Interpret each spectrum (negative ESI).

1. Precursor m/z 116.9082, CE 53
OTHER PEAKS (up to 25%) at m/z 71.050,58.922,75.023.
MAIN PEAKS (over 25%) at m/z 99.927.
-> Reads as inorganic or metal-containing ion. Confidence 0.65. The spectrum may be mixed. Retention 19.0 min.

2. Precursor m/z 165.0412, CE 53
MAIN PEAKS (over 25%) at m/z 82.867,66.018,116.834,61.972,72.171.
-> Best ion formula, uncertain: C6H5N4O2-. Some main peaks are unassigned, so the spectrum may be mixed. The spectrum may be mixed. Retention 19.1 min.

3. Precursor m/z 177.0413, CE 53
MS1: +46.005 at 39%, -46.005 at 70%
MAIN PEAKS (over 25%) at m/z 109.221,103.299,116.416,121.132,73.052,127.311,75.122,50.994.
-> Best ion formula, uncertain: C7H5N4O2-. Some main peaks are unassigned, so the spectrum may be mixed. Retention 19.2 min.

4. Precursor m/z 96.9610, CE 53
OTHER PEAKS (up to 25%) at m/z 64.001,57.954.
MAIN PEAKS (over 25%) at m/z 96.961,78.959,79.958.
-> Reads as inorganic or metal-containing ion. Confidence 0.65. Retention 19.6 min.

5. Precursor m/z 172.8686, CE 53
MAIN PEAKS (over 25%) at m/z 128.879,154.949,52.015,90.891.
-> Reads as inorganic or metal-containing ion. Confidence 0.65. Retention 20.1 min.

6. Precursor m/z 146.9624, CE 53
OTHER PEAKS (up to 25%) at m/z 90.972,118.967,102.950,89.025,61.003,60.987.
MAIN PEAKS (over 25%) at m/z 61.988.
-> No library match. Formula: undetermined. The spectrum may be mixed. Retention 20.2 min.

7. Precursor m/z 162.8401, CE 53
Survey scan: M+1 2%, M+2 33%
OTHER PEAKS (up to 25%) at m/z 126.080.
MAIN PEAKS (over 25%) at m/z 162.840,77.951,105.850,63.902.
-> Reads as inorganic or metal-containing ion. Confidence 0.65. Retention 20.2 min.

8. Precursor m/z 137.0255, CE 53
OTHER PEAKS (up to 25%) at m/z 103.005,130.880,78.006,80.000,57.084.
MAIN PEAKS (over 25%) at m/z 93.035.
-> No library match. Formula: undetermined. Losses from the precursor: CO2 to 93.035. The spectrum may be mixed. Retention 21.2 min.

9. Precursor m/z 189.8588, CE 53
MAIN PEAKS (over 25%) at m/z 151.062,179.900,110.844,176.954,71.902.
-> Reads as inorganic or metal-containing ion. Confidence 0.65. Retention 21.2 min.

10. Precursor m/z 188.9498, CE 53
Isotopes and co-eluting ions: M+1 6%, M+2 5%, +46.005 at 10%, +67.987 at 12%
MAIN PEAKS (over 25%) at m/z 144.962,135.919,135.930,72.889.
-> Reads as inorganic or metal-containing ion. Confidence 0.65. Retention 21.7 min.

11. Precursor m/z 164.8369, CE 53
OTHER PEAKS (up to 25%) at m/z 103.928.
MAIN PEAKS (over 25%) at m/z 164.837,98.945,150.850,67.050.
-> Reads as inorganic or metal-containing ion. Confidence 0.65. Retention 22.7 min.

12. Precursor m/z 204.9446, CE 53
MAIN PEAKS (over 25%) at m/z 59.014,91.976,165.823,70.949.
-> Reads as inorganic or metal-containing ion. Confidence 0.65. Retention 22.9 min.

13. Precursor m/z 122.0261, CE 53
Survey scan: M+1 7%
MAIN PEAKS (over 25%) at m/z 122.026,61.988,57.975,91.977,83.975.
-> Reads as inorganic or metal-containing ion. Confidence 0.65. Retention 23.0 min.

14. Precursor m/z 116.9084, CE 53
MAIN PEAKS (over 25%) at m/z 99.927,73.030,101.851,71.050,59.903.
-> Reads as inorganic or metal-containing ion. Confidence 0.65. Retention 23.2 min.

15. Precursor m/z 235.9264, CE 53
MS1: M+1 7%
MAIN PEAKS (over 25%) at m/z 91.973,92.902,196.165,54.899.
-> Reads as inorganic or metal-containing ion. Confidence 0.65. Retention 23.5 min.

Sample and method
Species: Rattus norvegicus
Mass spectrometer: Thermo Q Exactive Orbitrap
Study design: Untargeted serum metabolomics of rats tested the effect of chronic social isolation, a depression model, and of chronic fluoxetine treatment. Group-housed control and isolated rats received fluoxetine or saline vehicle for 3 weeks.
Sample: time: 3 weeks treatment; material: serum; treatment: vehicle (saline); health: control (group housed); group: Control
Dataset: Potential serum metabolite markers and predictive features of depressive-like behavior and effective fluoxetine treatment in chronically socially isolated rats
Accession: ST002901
